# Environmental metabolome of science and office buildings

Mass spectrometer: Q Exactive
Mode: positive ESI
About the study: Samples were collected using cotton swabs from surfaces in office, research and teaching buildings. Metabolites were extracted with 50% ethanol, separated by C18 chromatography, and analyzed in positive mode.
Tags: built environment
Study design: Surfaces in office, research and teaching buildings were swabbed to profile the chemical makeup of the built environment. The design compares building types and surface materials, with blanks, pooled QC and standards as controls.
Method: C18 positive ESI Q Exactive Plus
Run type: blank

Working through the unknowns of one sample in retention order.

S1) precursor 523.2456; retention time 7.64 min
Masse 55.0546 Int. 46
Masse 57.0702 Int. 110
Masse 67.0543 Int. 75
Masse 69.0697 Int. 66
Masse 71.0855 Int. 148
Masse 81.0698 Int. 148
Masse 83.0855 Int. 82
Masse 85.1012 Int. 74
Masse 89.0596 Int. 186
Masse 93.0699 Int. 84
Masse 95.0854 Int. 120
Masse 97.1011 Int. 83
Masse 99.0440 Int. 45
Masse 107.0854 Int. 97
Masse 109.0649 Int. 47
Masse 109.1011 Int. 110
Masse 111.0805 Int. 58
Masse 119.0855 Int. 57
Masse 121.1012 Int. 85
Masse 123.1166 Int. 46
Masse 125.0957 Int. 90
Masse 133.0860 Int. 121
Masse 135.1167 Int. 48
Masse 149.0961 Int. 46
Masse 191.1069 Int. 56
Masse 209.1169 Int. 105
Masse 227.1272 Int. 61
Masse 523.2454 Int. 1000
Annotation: Tentatively CCCc1ccc(C2OC(C(O)CO)C3OC(c4ccc(CCC)cc4)OC(CCC)C3O2)cc1 (C29H40O6, [M+K]+). This ion alone may not settle the call.
Annotated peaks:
  m/z 523.2454 precursor
  m/z 227.1272 C12H19O4+
  m/z 209.1169 C12H17O3+
  m/z 191.1069 C12H15O2+
  m/z 149.0961 C10H13O+
  m/z 135.1167 C10H15+
  m/z 125.0957 C8H13O+
  m/z 123.1166 C9H15+
  m/z 121.1012 C9H13+
  m/z 119.0855 C9H11+
  m/z 111.0805 C7H11O+
  m/z 109.1011 C8H13+
  m/z 109.0649 C7H9O+
  m/z 107.0854 C8H11+
  m/z 99.0440 C5H7O2+
  m/z 97.1011 C7H13+
  m/z 95.0854 C7H11+
  m/z 93.0699 C7H9+
  m/z 85.1012 C6H13+
  m/z 83.0855 C6H11+
  m/z 81.0698 C6H9+
  m/z 71.0855 C5H11+
  m/z 69.0697 C5H9+
  m/z 67.0543 C5H7+
  m/z 57.0702 C4H9+
  m/z 55.0546 C4H7+

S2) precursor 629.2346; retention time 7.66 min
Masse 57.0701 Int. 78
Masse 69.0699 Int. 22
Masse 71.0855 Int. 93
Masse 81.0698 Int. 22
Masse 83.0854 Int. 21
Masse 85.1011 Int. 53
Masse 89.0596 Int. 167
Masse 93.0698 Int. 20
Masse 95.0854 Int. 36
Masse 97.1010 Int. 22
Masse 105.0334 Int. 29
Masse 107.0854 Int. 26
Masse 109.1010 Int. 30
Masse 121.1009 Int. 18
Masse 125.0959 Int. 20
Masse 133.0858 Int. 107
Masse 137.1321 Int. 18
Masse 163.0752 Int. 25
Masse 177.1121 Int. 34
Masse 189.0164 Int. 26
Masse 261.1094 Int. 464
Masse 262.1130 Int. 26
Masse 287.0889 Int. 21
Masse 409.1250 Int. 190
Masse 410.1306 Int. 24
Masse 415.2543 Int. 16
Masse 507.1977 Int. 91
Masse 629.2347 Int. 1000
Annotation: C34H38NaO10+; most likely C34H38O10 as [M+Na]+. No structure assigned. A better scan would help confirm this.
Annotated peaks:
  m/z 629.2347 precursor
  m/z 507.1977 C27H32NaO8+
  m/z 409.1250 C21H22NaO7+
  m/z 287.0889 C14H16NaO5+
  m/z 261.1094 C13H18NaO4+
  m/z 189.0164 C8H6NaO4+
  m/z 163.0752 C10H11O2+
  m/z 125.0959 C8H13O+
  m/z 109.1010 C8H13+
  m/z 107.0854 C8H11+
  m/z 105.0334 C7H5O+
  m/z 97.1010 C7H13+
  m/z 95.0854 C7H11+
  m/z 93.0698 C7H9+
  m/z 85.1011 C6H13+
  m/z 83.0854 C6H11+
  m/z 81.0698 C6H9+
  m/z 71.0855 C5H11+
  m/z 69.0699 C5H9+
  m/z 57.0701 C4H9+

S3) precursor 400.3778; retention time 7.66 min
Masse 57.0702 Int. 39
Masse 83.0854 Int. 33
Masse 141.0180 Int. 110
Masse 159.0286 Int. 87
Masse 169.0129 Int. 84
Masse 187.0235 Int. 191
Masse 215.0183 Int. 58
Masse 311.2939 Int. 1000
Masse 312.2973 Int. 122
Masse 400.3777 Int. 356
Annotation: C24H50NO3+; most likely C24H50NO3 as [M]+. No structure assigned.
Candidates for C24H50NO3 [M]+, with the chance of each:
  0.44 2-hydroxyethyl-dimethyl-(2-octadecanoyloxyethyl)azanium, CCCCCCCCCCCCCCCCCC(=O)OCC[N+](C)(C)CCO
  0.56 not listed
Annotated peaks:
  m/z 400.3777 precursor
  m/z 311.2939 C20H39O2+

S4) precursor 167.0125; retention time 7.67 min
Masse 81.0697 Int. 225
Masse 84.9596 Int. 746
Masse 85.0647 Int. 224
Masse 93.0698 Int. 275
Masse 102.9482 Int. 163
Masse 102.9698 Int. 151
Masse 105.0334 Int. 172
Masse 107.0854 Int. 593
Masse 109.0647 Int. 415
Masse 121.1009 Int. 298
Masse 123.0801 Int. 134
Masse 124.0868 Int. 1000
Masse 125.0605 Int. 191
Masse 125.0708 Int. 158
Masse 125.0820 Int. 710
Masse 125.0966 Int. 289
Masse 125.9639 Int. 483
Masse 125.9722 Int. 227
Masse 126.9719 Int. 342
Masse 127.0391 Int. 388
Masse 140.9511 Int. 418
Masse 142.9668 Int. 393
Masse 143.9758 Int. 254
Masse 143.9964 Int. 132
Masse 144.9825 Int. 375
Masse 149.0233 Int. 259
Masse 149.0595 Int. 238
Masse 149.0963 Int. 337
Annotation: Likely inorganic or metal-containing ion. A better scan would help confirm this.

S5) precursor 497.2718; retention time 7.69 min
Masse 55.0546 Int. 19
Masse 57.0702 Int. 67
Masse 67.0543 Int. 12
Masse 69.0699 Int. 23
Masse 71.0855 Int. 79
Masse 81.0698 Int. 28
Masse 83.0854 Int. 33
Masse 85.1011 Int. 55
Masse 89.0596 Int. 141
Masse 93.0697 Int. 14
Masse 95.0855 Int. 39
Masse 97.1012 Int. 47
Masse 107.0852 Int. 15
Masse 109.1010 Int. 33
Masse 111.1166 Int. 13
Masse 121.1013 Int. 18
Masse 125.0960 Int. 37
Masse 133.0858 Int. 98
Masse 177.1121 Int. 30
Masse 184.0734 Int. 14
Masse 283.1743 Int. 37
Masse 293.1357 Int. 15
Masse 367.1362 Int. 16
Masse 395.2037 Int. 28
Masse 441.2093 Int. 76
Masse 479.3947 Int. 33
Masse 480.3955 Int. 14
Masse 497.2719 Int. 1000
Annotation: C24H42NaO9+; most likely C24H42O9 as [M+Na]+. No structure assigned. A better scan would help confirm this.
Annotated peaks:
  m/z 497.2719 precursor
  m/z 441.2093 C20H34NaO9+
  m/z 395.2037 C19H32NaO7+
  m/z 367.1362 C16H24NaO8+
  m/z 293.1357 C14H22NaO5+
  m/z 283.1743 C12H27O7+
  m/z 184.0734 C9H12O4+•
  m/z 177.1121 C8H17O4+
  m/z 133.0858 C6H13O3+
  m/z 125.0960 C8H13O+
  m/z 121.1013 C9H13+
  m/z 111.1166 C8H15+
  m/z 109.1010 C8H13+
  m/z 107.0852 C8H11+
  m/z 97.1012 C7H13+
  m/z 95.0855 C7H11+
  m/z 93.0697 C7H9+
  m/z 89.0596 C4H9O2+
  m/z 85.1011 C6H13+
  m/z 83.0854 C6H11+
  m/z 81.0698 C6H9+
  m/z 71.0855 C5H11+
  m/z 69.0699 C5H9+
  m/z 67.0543 C5H7+
  m/z 57.0702 C4H9+
  m/z 55.0546 C4H7+

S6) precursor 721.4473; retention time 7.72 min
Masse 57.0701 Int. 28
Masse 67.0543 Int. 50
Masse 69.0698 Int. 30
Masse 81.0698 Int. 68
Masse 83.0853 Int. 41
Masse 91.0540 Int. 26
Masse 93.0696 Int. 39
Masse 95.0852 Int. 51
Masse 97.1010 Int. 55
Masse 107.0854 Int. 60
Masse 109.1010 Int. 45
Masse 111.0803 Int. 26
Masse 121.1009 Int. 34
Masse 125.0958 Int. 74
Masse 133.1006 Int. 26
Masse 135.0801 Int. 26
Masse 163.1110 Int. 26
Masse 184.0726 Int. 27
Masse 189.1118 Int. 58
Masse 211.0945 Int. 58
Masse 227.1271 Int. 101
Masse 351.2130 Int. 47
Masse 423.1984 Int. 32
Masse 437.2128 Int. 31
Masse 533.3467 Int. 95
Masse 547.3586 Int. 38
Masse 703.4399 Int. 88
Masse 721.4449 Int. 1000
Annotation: Ion formula probably C38H66NaO11+. This ion alone may not settle the call.
Annotated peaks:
  m/z 721.4449 precursor
  m/z 703.4399 C38H64NaO10+
  m/z 547.3586 C30H52NaO7+
  m/z 533.3467 C31H49O7+
  m/z 437.2128 C21H34NaO8+
  m/z 423.1984 C20H32NaO8+
  m/z 351.2130 C18H32NaO5+
  m/z 227.1271 C12H19O4+
  m/z 211.0945 C9H16NaO4+
  m/z 189.1118 C9H17O4+
  m/z 184.0726 C9H12O4+•
  m/z 163.1110 C11H15O+
  m/z 135.0801 C9H11O+
  m/z 133.1006 C10H13+
  m/z 125.0958 C8H13O+
  m/z 121.1009 C9H13+
  m/z 111.0803 C7H11O+
  m/z 109.1010 C8H13+
  m/z 107.0854 C8H11+
  m/z 97.1010 C7H13+
  m/z 95.0852 C7H11+
  m/z 93.0696 C7H9+
  m/z 91.0540 C7H7+
  m/z 83.0853 C6H11+
  m/z 81.0698 C6H9+
  m/z 69.0698 C5H9+
  m/z 67.0543 C5H7+
  m/z 57.0701 C4H9+

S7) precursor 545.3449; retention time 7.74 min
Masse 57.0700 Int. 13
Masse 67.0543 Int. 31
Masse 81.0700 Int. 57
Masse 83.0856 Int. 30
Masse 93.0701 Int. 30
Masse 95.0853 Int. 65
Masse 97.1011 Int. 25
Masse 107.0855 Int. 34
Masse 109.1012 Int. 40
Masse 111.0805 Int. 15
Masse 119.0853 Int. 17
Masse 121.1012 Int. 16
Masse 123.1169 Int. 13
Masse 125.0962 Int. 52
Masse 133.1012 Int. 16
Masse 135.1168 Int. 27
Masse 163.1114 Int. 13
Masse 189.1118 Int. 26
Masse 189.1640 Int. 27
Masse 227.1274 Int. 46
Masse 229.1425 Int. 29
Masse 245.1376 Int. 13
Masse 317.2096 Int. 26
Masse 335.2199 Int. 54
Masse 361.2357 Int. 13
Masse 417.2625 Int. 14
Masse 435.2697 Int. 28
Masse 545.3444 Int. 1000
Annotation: C30H50NaO7+; most likely C30H50O7 as [M+Na]+. No structure assigned.
Annotated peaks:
  m/z 545.3444 precursor
  m/z 417.2625 C25H37O5+
  m/z 361.2357 C20H34NaO4+
  m/z 335.2199 C18H32NaO4+
  m/z 245.1376 C12H21O5+
  m/z 229.1425 C12H21O4+
  m/z 227.1274 C12H19O4+
  m/z 189.1640 C14H21+
  m/z 189.1118 C9H17O4+
  m/z 163.1114 C11H15O+
  m/z 135.1168 C10H15+
  m/z 133.1012 C10H13+
  m/z 125.0962 C8H13O+
  m/z 123.1169 C9H15+
  m/z 121.1012 C9H13+
  m/z 119.0853 C9H11+
  m/z 111.0805 C7H11O+
  m/z 109.1012 C8H13+
  m/z 107.0855 C8H11+
  m/z 97.1011 C7H13+
  m/z 95.0853 C7H11+
  m/z 93.0701 C7H9+
  m/z 83.0856 C6H11+
  m/z 81.0700 C6H9+
  m/z 67.0543 C5H7+
  m/z 57.0700 C4H9+

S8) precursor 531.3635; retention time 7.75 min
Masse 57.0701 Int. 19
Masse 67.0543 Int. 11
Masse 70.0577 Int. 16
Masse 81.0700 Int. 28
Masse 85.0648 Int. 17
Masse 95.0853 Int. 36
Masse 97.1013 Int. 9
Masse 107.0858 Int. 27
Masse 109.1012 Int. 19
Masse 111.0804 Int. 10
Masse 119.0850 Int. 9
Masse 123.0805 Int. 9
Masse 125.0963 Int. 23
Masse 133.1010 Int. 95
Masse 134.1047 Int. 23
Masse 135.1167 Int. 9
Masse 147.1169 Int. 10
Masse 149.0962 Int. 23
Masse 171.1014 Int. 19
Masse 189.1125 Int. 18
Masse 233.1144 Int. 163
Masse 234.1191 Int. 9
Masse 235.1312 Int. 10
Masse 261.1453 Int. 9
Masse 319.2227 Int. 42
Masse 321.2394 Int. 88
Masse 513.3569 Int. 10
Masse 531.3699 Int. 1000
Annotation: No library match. Formula: undetermined. Small ions: 171.1014 C9H15O3+, 149.0962 C10H13O+, 147.1169 C11H15+, 135.1167 C10H15+, 133.1010 C10H13+, 125.0963 C8H13O+, 123.0805 C8H11O+, 119.0850 C9H11+, 111.0804 C7H11O+, 109.1012 C8H13+, 107.0858 C8H11+, 97.1013 C7H13+, 95.0853 C7H11+, 85.0648 C5H9O+, 81.0700 C6H9+, 67.0543 C5H7+, 57.0701 C4H9+.

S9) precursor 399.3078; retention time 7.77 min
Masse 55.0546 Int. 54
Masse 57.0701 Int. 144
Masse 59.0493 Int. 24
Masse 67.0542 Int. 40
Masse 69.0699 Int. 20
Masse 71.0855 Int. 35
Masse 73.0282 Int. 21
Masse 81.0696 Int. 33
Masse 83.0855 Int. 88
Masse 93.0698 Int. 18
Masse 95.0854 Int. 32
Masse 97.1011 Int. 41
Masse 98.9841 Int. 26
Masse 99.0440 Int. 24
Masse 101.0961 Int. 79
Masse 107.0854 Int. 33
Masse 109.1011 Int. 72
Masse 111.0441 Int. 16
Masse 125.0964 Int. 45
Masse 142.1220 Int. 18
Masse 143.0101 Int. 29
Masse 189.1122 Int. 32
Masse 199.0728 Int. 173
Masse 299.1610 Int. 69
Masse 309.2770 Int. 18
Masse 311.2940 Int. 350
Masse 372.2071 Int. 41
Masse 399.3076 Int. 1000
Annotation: Ion formula probably C21H44NaO5+.
Annotated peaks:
  m/z 399.3076 precursor
  m/z 311.2940 C20H39O2+
  m/z 309.2770 C18H38NaO2+
  m/z 189.1122 C9H17O4+
  m/z 125.0964 C8H13O+
  m/z 111.0441 C6H7O2+
  m/z 109.1011 C8H13+
  m/z 107.0854 C8H11+
  m/z 101.0961 C6H13O+
  m/z 99.0440 C5H7O2+
  m/z 97.1011 C7H13+
  m/z 95.0854 C7H11+
  m/z 93.0698 C7H9+
  m/z 83.0855 C6H11+
  m/z 81.0696 C6H9+
  m/z 73.0282 C3H5O2+
  m/z 71.0855 C5H11+
  m/z 69.0699 C5H9+
  m/z 67.0542 C5H7+
  m/z 59.0493 C3H7O+
  m/z 57.0701 C4H9+
  m/z 55.0546 C4H7+

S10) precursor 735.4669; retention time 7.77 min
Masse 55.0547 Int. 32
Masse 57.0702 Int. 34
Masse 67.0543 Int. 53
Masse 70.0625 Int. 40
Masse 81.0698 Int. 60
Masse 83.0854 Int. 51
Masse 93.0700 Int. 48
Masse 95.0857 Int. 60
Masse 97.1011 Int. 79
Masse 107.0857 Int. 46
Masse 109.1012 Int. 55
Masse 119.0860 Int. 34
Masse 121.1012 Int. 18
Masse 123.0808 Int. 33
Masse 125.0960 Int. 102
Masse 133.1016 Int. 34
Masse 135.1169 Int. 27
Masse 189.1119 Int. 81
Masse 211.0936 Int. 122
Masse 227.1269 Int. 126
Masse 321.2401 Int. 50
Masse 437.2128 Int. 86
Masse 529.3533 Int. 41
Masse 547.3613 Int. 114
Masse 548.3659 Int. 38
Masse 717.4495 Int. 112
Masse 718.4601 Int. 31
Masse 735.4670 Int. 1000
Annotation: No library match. Formula: undetermined. Small ions: 135.1169 C10H15+, 125.0960 C8H13O+, 123.0808 C8H11O+, 121.1012 C9H13+, 109.1012 C8H13+, 107.0857 C8H11+, 97.1011 C7H13+, 95.0857 C7H11+, 93.0700 C7H9+, 83.0854 C6H11+, 81.0698 C6H9+, 67.0543 C5H7+, 57.0702 C4H9+, 55.0547 C4H7+.

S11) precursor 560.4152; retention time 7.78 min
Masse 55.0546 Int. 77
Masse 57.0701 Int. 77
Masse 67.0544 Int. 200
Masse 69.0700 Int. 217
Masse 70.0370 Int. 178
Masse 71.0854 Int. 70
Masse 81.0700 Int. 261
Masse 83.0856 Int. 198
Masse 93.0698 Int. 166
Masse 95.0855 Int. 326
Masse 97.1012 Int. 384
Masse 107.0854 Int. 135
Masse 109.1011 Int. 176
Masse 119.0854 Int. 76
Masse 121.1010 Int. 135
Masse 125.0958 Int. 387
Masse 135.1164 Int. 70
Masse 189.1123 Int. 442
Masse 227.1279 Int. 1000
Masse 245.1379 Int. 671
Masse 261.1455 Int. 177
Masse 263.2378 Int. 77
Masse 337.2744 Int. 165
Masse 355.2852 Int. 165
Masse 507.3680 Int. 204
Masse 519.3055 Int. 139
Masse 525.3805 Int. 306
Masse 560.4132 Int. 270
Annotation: Ion formula probably C30H58NO8+.
Annotated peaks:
  m/z 560.4132 precursor
  m/z 507.3680 C30H51O6+
  m/z 337.2744 C21H37O3+
  m/z 245.1379 C12H21O5+
  m/z 227.1279 C12H19O4+
  m/z 189.1123 C9H17O4+
  m/z 135.1164 C10H15+
  m/z 125.0958 C8H13O+
  m/z 121.1010 C9H13+
  m/z 119.0854 C9H11+
  m/z 109.1011 C8H13+
  m/z 107.0854 C8H11+
  m/z 97.1012 C7H13+
  m/z 95.0855 C7H11+
  m/z 93.0698 C7H9+
  m/z 83.0856 C6H11+
  m/z 81.0700 C6H9+
  m/z 71.0854 C5H11+
  m/z 69.0700 C5H9+
  m/z 67.0544 C5H7+
  m/z 57.0701 C4H9+
  m/z 55.0546 C4H7+

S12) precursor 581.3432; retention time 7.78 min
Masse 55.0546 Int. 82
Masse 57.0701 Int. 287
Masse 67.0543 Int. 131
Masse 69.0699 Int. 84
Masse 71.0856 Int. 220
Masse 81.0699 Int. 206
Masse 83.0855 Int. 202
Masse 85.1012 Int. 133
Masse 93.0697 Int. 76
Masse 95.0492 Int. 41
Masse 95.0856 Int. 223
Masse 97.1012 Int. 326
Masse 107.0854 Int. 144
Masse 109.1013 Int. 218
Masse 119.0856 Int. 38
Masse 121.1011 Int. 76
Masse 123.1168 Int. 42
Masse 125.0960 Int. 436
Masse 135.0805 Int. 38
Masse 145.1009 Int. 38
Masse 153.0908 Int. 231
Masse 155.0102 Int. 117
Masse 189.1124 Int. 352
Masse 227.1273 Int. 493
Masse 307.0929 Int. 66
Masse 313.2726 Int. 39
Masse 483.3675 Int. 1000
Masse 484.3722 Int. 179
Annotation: Likely the lipid PA 25:1;O2 (C28H53O10P, [M+H]+).
Annotated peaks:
  m/z 483.3675 C28H51O6+
  m/z 307.0929 C12H20O7P+
  m/z 227.1273 C12H19O4+
  m/z 189.1124 C9H17O4+
  m/z 155.0102 C3H8O5P+
  m/z 153.0908 C9H13O2+
  m/z 125.0960 C8H13O+
  m/z 123.1168 C9H15+
  m/z 121.1011 C9H13+
  m/z 109.1013 C8H13+
  m/z 107.0854 C8H11+
  m/z 97.1012 C7H13+
  m/z 95.0856 C7H11+
  m/z 95.0492 C6H7O+
  m/z 93.0697 C7H9+
  m/z 85.1012 C6H13+
  m/z 83.0855 C6H11+
  m/z 81.0699 C6H9+
  m/z 71.0856 C5H11+
  m/z 69.0699 C5H9+
  m/z 67.0543 C5H7+
  m/z 57.0701 C4H9+
  m/z 55.0546 C4H7+

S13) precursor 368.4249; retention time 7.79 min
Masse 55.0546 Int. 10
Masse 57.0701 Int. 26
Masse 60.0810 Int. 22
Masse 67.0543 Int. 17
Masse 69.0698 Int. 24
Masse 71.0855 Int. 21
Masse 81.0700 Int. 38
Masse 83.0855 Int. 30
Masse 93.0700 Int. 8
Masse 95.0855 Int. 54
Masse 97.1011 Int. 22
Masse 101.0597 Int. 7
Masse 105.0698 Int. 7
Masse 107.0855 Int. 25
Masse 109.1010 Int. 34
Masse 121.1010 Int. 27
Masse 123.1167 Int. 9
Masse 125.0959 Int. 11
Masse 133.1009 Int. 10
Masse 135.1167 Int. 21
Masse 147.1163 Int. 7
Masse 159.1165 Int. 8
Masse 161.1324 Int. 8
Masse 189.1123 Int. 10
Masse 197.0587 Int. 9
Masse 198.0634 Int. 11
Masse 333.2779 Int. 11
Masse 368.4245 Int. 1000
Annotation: Ion formula probably C25H54N+.

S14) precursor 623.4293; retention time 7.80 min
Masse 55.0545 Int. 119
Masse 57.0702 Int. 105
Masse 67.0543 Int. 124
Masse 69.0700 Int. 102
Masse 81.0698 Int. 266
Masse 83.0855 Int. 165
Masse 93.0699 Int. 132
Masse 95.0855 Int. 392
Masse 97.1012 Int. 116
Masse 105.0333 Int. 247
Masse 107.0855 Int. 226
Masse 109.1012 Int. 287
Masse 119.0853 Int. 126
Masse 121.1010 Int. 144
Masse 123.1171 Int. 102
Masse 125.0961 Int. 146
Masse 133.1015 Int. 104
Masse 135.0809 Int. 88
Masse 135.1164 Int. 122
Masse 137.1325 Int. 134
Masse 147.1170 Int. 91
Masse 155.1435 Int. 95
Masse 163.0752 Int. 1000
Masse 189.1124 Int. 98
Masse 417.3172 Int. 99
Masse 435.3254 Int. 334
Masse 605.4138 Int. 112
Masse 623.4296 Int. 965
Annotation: Composition C39H59O6+; not identified further. A better scan would help confirm this.
Annotated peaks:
  m/z 623.4296 precursor
  m/z 435.3254 C30H43O2+
  m/z 189.1124 C9H17O4+
  m/z 163.0752 C10H11O2+
  m/z 155.1435 C10H19O+
  m/z 147.1170 C11H15+
  m/z 137.1325 C10H17+
  m/z 135.1164 C10H15+
  m/z 135.0809 C9H11O+
  m/z 133.1015 C10H13+
  m/z 125.0961 C8H13O+
  m/z 123.1171 C9H15+
  m/z 121.1010 C9H13+
  m/z 119.0853 C9H11+
  m/z 109.1012 C8H13+
  m/z 107.0855 C8H11+
  m/z 105.0333 C7H5O+
  m/z 97.1012 C7H13+
  m/z 95.0855 C7H11+
  m/z 93.0699 C7H9+
  m/z 83.0855 C6H11+
  m/z 81.0698 C6H9+
  m/z 69.0700 C5H9+
  m/z 67.0543 C5H7+
  m/z 57.0702 C4H9+
  m/z 55.0545 C4H7+

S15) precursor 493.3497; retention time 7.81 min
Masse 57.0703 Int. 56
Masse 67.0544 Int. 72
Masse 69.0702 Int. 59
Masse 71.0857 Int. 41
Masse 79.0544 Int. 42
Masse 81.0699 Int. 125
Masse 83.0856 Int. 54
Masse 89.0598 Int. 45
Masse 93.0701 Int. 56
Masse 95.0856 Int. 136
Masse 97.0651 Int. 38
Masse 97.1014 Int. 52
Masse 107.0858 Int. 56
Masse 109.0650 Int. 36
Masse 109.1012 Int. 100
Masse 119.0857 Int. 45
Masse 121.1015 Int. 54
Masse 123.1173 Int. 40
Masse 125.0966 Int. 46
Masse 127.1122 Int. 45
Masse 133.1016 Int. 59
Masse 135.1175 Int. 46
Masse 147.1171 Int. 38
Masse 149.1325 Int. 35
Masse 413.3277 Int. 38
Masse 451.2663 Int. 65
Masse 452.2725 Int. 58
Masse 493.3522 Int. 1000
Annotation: Ion formula probably C27H50NaO6+.
Annotated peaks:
  m/z 493.3522 precursor
  m/z 149.1325 C11H17+
  m/z 147.1171 C11H15+
  m/z 135.1175 C10H15+
  m/z 133.1016 C10H13+
  m/z 127.1122 C8H15O+
  m/z 125.0966 C8H13O+
  m/z 123.1173 C9H15+
  m/z 121.1015 C9H13+
  m/z 119.0857 C9H11+
  m/z 109.1012 C8H13+
  m/z 109.0650 C7H9O+
  m/z 107.0858 C8H11+
  m/z 97.1014 C7H13+
  m/z 97.0651 C6H9O+
  m/z 95.0856 C7H11+
  m/z 93.0701 C7H9+
  m/z 83.0856 C6H11+
  m/z 81.0699 C6H9+
  m/z 79.0544 C6H7+
  m/z 71.0857 C5H11+
  m/z 69.0702 C5H9+
  m/z 67.0544 C5H7+
  m/z 57.0703 C4H9+

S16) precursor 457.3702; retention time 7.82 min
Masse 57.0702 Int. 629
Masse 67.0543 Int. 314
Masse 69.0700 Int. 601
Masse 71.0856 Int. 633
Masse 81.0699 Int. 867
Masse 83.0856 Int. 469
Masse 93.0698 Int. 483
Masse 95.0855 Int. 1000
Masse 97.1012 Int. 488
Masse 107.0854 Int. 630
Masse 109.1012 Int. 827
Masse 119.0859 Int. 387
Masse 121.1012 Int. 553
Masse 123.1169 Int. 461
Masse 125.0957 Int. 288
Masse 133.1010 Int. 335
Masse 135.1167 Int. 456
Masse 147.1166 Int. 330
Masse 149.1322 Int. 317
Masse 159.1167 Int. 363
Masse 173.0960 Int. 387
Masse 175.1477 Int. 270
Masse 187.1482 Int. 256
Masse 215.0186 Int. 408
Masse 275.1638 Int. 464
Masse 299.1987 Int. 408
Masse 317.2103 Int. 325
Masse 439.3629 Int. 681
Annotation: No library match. Candidate ion formulas, none certain: C27H53O3S+ (81% of fragment height). Small ions: 159.1167 C12H15+, 149.1322 C11H17+, 147.1166 C11H15+, 135.1167 C10H15+, 133.1010 C10H13+, 125.0957 C8H13O+, 123.1169 C9H15+, 121.1012 C9H13+, 119.0859 C9H11+, 109.1012 C8H13+, 107.0854 C8H11+, 97.1012 C7H13+, 95.0855 C7H11+, 93.0698 C7H9+, 83.0856 C6H11+, 81.0699 C6H9+, 71.0856 C5H11+, 69.0700 C5H9+, 67.0543 C5H7+, 57.0702 C4H9+.

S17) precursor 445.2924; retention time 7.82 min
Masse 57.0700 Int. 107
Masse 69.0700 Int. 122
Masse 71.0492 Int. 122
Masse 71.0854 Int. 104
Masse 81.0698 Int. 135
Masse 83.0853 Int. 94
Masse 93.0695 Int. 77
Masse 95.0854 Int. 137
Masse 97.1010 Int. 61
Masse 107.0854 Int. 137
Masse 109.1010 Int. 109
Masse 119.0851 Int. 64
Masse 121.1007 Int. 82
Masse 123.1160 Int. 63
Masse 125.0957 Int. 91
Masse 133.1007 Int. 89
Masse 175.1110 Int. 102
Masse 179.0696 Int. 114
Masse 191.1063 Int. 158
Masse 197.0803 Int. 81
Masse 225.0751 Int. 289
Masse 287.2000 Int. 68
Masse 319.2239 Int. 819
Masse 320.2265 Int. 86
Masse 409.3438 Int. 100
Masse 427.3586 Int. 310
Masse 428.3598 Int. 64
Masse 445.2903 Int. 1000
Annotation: Ion formula probably C25H42NaO5+. The call may need more than this one scan.
Annotated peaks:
  m/z 445.2903 precursor
  m/z 319.2239 C18H32NaO3+
  m/z 287.2000 C19H27O2+
  m/z 225.0751 C11H13O5+
  m/z 197.0803 C10H13O4+
  m/z 191.1063 C12H15O2+
  m/z 179.0696 C10H11O3+
  m/z 175.1110 C12H15O+
  m/z 133.1007 C10H13+
  m/z 125.0957 C8H13O+
  m/z 123.1160 C9H15+
  m/z 121.1007 C9H13+
  m/z 119.0851 C9H11+
  m/z 109.1010 C8H13+
  m/z 107.0854 C8H11+
  m/z 97.1010 C7H13+
  m/z 95.0854 C7H11+
  m/z 93.0695 C7H9+
  m/z 83.0853 C6H11+
  m/z 81.0698 C6H9+
  m/z 71.0854 C5H11+
  m/z 71.0492 C4H7O+
  m/z 69.0700 C5H9+
  m/z 57.0700 C4H9+

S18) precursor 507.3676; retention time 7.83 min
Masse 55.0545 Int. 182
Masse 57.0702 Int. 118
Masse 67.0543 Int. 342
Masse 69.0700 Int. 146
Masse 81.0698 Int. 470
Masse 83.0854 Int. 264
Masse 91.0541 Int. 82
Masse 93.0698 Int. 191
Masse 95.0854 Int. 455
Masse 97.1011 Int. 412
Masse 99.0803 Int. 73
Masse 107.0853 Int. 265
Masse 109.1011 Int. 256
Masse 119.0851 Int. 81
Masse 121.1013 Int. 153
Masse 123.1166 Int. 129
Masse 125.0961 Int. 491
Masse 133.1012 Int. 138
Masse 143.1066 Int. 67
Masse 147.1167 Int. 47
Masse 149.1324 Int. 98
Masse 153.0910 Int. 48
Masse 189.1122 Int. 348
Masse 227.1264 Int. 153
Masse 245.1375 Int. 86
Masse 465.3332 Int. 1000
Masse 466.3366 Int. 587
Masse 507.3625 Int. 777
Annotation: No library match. Formula: undetermined. Small ions: 149.1324 C11H17+, 143.1066 C8H15O2+, 133.1012 C10H13+, 125.0961 C8H13O+, 123.1166 C9H15+, 121.1013 C9H13+, 119.0851 C9H11+, 109.1011 C8H13+, 107.0853 C8H11+, 99.0803 C6H11O+, 97.1011 C7H13+, 95.0854 C7H11+, 93.0698 C7H9+, 91.0541 C7H7+, 83.0854 C6H11+, 81.0698 C6H9+, 69.0700 C5H9+, 67.0543 C5H7+, 57.0702 C4H9+, 55.0545 C4H7+.

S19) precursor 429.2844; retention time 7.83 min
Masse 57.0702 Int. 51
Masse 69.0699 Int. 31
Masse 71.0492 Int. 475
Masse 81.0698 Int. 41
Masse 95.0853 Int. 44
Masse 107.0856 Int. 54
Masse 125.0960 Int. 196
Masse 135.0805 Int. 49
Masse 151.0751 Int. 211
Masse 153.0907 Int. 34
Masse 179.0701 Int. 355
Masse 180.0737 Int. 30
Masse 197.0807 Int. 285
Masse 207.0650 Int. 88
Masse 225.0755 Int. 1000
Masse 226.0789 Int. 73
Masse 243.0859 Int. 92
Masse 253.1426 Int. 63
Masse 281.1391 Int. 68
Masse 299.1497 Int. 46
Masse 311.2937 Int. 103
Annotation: C23H41O7+; most likely C23H40O7 as [M+H]+. No structure assigned.
Annotated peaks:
  m/z 311.2937 C20H39O2+
  m/z 253.1426 C14H21O4+
  m/z 243.0859 C11H15O6+
  m/z 225.0755 C11H13O5+
  m/z 207.0650 C11H11O4+
  m/z 197.0807 C10H13O4+
  m/z 179.0701 C10H11O3+
  m/z 151.0751 C9H11O2+
  m/z 135.0805 C9H11O+
  m/z 125.0960 C8H13O+
  m/z 107.0856 C8H11+
  m/z 95.0853 C7H11+
  m/z 81.0698 C6H9+
  m/z 71.0492 C4H7O+
  m/z 57.0702 C4H9+
